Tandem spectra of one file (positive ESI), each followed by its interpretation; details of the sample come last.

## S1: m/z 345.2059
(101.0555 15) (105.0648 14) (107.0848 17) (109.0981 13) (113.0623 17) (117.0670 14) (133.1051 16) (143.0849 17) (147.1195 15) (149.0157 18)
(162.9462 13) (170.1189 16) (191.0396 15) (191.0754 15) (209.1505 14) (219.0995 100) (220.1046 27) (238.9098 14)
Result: Best ion formula, uncertain: C21H29O4+. Much of the strong signal is not assigned to this ion. RT = 6.9 min

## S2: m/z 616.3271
(104.1071 9) [C5H14NO+] (119.0861 9) [C9H11+] (161.1018 9) (163.1137 10) (183.1483 12) (184.0724 23) [C5H15NO4P+] (191.1494 9) (233.1129 9) (242.0513 9) (271.1519 9) [C14H23O5+]
(294.1841 9) (339.2783 9) (357.2791 17) [C24H37O2+] (357.7302 11) (388.3000 9) (401.3053 10) [C26H41O3+] (431.3141 100) [C27H43O4+] (432.3141 32)
Result: A weak lead: PS 24:4, C30H50NO10P, [M+H]+. RT = 5.7 min

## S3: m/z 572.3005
(113.0603 14) [C6H9O2+] (129.0547 21) [C6H9O3+] (131.0052 15) (131.0823 31) (133.0993 16) [C10H13+] (151.0728 19) (158.9952 20) (161.1345 14) (169.0844 22) [C9H13O3+] (229.1923 24) [C17H25+]
(289.1499 18) (290.1866 14) [C14H29NO3P+] (293.0518 34) (361.8596 14) (387.2886 100) [C25H39O3+] (388.2961 39) [C21H43NO3P+] (469.2127 18) [C27H34O5P+] (525.2459 15)
Result: Best ion formula, uncertain: C28H47NO9P+. This ion alone may not settle the call. RT = 5.6 min

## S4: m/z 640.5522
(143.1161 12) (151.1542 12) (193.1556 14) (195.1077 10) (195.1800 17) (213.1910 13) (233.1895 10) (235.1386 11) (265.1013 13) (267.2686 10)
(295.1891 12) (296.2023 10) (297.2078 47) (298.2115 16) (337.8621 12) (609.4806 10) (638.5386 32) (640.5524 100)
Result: Best ion formula, uncertain: C38H74NO6+. RT = 9.0 min

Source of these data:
Source: Acropora yongei
Instrument: maXis
Extract: 70% methanol
Method: C18 UPLC, positive ESI, maXis Q-TOF
Material: coral tissue extract
Project: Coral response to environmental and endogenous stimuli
Keywords: coral, bleaching, growth, ontogeny
Accession: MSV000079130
